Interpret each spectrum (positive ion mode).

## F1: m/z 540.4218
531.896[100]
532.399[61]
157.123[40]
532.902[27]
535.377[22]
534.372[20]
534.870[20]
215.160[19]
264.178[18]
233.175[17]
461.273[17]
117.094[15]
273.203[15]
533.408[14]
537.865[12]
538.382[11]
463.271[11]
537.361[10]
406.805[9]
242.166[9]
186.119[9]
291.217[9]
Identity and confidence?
Best ion formula, uncertain: C29H59NNaO6+. This ion alone may not settle the call. Some main peaks are unassigned, so the spectrum may be mixed. tR 8.0 min.

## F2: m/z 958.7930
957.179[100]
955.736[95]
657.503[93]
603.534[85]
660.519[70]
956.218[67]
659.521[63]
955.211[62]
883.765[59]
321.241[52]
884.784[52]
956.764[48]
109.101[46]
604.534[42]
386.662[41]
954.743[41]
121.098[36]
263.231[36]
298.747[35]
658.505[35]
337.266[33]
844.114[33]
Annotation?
Best ion formula, uncertain: C62H104NO6+. A better scan would help confirm this. tR 9.8 min.

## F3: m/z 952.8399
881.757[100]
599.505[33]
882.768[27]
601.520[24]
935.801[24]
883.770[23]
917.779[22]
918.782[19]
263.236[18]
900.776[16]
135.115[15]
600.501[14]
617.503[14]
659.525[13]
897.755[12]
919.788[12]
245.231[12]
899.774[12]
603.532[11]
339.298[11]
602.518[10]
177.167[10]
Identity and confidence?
Fragments: 882.768 C60H100NO3+, 881.757 C57H101O6+, 599.505 C39H67O4+. Best ion formula, uncertain: C61H110NO6+. tR 9.9 min.

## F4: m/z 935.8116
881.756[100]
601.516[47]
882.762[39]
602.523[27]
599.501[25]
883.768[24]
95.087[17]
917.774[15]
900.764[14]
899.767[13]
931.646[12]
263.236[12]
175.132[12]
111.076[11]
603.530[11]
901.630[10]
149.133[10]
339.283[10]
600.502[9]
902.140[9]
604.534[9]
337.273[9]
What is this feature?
Best ion formula, uncertain: C61H107O6+. This ion alone may not settle the call. tR 9.9 min.

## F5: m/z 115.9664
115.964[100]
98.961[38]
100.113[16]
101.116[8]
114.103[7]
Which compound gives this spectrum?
Likely inorganic or metal-containing ion. A better scan would help confirm this. tR 9.9 min.

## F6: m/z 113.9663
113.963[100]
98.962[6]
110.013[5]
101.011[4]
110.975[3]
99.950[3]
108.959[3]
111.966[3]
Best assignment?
Likely inorganic or metal-containing ion. tR 9.9 min.

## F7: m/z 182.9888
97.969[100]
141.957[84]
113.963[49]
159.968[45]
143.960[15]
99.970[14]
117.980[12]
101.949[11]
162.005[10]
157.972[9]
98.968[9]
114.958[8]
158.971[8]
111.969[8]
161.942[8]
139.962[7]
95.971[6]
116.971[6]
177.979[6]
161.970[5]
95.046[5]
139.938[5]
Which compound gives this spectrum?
Likely inorganic or metal-containing ion. tR 9.9 min.

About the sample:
Source: Homo sapiens
Acquired on: maXis
Material: skin swab
Dataset: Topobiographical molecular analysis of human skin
